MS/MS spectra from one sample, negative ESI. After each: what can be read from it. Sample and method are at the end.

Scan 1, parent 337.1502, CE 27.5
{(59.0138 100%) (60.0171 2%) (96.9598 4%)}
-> Tentative composition C14H25O9-.
Assigned peaks: 59.0138 C2H3O2-

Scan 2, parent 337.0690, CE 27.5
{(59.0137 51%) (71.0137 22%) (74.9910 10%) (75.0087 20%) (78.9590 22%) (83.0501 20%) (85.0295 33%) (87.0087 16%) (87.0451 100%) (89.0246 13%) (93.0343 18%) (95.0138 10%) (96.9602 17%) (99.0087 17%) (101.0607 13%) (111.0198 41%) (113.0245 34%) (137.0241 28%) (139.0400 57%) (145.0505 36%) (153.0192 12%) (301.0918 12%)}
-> Neutral losses: HCl to 301.0918. By mass alone: 139.0400 C7H7O3-, 113.0245 C5H5O3-, 111.0198 C4H3N2O2-, 101.0607 C5H9O2-, 99.0087 C4H3O3-, 95.0138 C5H3O2-, 93.0343 C6H5O-, 89.0246 C3H5O3-, 87.0451 C4H7O2-, 87.0087 C3H3O3-, 85.0295 C4H5O2-, 83.0501 C5H7O-, 75.0087 C2H3O3-, 71.0137 C3H3O2-, 59.0137 C2H3O2-. Commonly read as 113.0245 (hexuronic acid or hexose fragment), 93.0343 (phenolate), though other structures fit. Formula candidates: C14H13N2O8- (83% of fragment height).

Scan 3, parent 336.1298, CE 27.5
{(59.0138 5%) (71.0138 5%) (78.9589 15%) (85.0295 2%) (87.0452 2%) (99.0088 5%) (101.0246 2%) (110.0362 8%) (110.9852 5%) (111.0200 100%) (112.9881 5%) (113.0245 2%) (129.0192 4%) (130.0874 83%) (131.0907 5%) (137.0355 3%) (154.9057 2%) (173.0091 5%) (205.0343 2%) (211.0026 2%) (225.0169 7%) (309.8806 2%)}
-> By mass alone: 130.0874 C6H12NO2-, 111.0200 C4H3N2O2-, 110.0362 C4H4N3O-, 99.0088 C4H3O3-.

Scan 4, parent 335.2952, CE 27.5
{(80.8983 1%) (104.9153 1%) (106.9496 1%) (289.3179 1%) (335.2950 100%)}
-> Tentative composition C22H39O2-.

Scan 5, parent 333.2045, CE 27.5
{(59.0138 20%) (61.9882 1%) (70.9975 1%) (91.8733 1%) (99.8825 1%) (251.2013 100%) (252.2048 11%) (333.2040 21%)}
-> By mass alone: 59.0138 C2H3O2-.

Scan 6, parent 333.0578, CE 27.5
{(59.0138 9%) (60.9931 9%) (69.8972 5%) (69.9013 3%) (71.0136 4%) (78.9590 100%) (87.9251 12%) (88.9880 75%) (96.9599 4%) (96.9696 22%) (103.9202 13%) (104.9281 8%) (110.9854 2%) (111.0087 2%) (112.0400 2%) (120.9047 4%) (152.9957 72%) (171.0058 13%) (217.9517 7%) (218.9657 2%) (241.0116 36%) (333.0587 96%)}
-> Neutral losses: C6H10O5 to 171.0058, C6H12O6 to 152.9957. By mass alone: 59.0138 C2H3O2-.

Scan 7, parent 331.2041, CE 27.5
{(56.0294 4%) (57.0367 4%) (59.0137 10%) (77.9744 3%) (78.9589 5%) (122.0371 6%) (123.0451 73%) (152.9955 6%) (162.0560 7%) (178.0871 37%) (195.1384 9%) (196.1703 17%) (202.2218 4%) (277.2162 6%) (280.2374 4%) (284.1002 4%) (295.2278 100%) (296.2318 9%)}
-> Neutral losses: HCl to 295.2278. By mass alone: 123.0451 C7H7O2-, 59.0137 C2H3O2-.

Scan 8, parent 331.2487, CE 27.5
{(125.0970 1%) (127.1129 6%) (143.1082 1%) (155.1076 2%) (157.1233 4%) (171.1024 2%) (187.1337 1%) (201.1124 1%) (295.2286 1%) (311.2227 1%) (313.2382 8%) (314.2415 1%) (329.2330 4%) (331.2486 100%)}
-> Ion C18H35O5-, likely [M-H]- of C18H36O5; structure open. Class: Fatty Acyls.
Candidates for C18H36O5 [M-H]-, with the chance of each: Isophloionolic acid, O=C(O)CCCCCCCC(O)C(O)CCCCCCCCO, p=30%; 9,10,11-trihydroxyoctadecanoic acid, CCCCCCCC(O)C(O)C(O)CCCCCCCC(=O)O, p=19%; 9,10,13-trihydroxystearic acid, CCCCCC(O)CCC(O)C(O)CCCCCCCC(=O)O, p=3%; other, p=48%
Assigned peaks: 125.0970 C8H13O-; 127.1129 C8H15O-; 143.1082 C8H15O2-; 155.1076 C9H15O2-; 157.1233 C9H17O2-; 171.1024 C9H15O3-; 187.1337 C10H19O3-; 295.2286 C18H31O3- loss of 2 H2O; 313.2382 C18H33O4- loss of H2O; 331.2486 C18H35O5- precursor

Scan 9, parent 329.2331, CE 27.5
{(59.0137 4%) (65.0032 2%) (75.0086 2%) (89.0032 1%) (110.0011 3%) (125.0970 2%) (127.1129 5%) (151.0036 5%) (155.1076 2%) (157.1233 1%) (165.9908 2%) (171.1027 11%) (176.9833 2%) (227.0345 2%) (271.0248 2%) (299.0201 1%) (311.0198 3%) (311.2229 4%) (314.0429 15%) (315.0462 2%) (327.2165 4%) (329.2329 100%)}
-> Ion C18H33O5-, likely [M-H]- of C18H34O5; structure open.

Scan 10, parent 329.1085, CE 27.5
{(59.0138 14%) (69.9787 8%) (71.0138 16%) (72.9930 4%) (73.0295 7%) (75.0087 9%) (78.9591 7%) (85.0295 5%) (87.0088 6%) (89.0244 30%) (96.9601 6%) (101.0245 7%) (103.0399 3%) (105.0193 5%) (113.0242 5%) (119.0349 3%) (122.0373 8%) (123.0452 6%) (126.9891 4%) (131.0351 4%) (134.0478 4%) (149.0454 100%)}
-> Neutral losses: C6H12O6 to 149.0454. By mass alone: 123.0452 C7H7O2-, 105.0193 C3H5O4-, 101.0245 C4H5O3-, 89.0244 C3H5O3-, 87.0088 C3H3O3-, 85.0295 C4H5O2-, 75.0087 C2H3O3-, 73.0295 C3H5O2-, 71.0138 C3H3O2-, 59.0138 C2H3O2-. Commonly read as 89.0244 (lactate), though other structures fit.

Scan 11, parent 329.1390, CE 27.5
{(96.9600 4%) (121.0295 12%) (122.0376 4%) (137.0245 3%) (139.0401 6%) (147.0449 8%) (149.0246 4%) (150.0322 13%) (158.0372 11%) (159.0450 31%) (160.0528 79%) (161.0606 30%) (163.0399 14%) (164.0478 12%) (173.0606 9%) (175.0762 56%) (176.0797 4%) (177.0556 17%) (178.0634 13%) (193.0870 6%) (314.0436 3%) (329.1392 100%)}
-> [M-H]- of C19H22O5; a weak lead is Imperanene, COc1cc(C=CC(CO)Cc2ccc(O)c(OC)c2)ccc1O or something close to it.
Candidates for C19H22O5 [M-H]-, with the chance of each: Imperanene, COc1cc(C=CC(CO)Cc2ccc(O)c(OC)c2)ccc1O, p=35%; other, p=65%
Assigned peaks: 121.0295 C7H5O2-; 137.0245 C7H5O3-; 139.0401 C7H7O3-; 147.0449 C9H7O2-; 149.0246 C8H5O3-; 150.0322 C8H6O3-•; 158.0372 C10H6O2-•; 159.0450 C10H7O2-; 160.0528 C10H8O2-•; 161.0606 C10H9O2-; 163.0399 C9H7O3-; 164.0478 C9H8O3-•; 173.0606 C11H9O2-; 175.0762 C11H11O2-; 177.0556 C10H9O3-; 178.0634 C10H10O3-•; 193.0870 C11H13O3-; 329.1392 C19H21O5- precursor

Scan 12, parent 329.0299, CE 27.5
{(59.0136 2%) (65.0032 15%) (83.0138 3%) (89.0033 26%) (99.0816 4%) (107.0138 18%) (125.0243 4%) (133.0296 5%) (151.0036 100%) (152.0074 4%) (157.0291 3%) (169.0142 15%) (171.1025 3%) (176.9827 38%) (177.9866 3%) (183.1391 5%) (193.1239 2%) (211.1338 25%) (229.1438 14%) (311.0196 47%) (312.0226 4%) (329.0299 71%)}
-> Tentative composition C16H9O8-.
Assigned peaks: 65.0032 C4HO-; 133.0296 C8H5O2-; 329.0299 C16H9O8- precursor

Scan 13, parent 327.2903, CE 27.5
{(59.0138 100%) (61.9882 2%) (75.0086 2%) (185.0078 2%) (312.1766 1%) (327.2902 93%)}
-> Ion C20H39O3-, likely [M-H]- of C20H40O3; structure open.
Assigned peaks: 59.0138 C2H3O2-; 327.2902 C20H39O3- precursor

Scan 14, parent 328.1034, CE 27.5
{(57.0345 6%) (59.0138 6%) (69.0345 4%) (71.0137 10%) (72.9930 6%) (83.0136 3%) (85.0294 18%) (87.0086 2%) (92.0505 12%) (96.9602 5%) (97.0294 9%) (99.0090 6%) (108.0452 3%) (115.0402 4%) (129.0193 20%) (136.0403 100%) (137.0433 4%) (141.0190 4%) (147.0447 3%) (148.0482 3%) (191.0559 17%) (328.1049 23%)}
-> Tentative composition C14H18NO8-.
Assigned peaks: 57.0345 C3H5O-; 59.0138 C2H3O2-; 69.0345 C4H5O-; 71.0137 C3H3O2-; 72.9930 C2HO3-; 85.0294 C4H5O2-; 92.0505 C6H6N-; 97.0294 C5H5O2-; 99.0090 C4H3O3-; 115.0402 C5H7O3-; 129.0193 C5H5O4-; 136.0403 C7H6NO2-; 191.0559 C7H11O6-; 328.1049 C14H18NO8- precursor

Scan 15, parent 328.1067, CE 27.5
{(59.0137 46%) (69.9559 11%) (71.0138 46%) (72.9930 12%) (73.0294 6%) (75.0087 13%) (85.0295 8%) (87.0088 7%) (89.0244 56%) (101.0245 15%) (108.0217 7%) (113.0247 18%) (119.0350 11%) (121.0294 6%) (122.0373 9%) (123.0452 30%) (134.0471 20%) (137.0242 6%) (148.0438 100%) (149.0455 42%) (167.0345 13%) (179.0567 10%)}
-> Neutral losses: C6H12O6 to 148.0438. By mass alone: 137.0242 C7H5O3-, 134.0471 C5H4N5-, 123.0452 C7H7O2-, 121.0294 C7H5O2-, 113.0247 C5H5O3-, 101.0245 C4H5O3-, 89.0244 C3H5O3-, 87.0088 C3H3O3-, 85.0295 C4H5O2-, 75.0087 C2H3O3-, 73.0294 C3H5O2-, 72.9930 C2HO3-, 71.0138 C3H3O2-, 59.0137 C2H3O2-. Commonly read as 134.0471 (deprotonated adenine), 113.0247 (hexuronic acid or hexose fragment), 89.0244 (lactate), though other structures fit.

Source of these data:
Study organism: Bassia scoparia
MS platform: Q Exactive
Project: Reference metabolome of Bassia scoparia, several tissues, redundant spectra removed
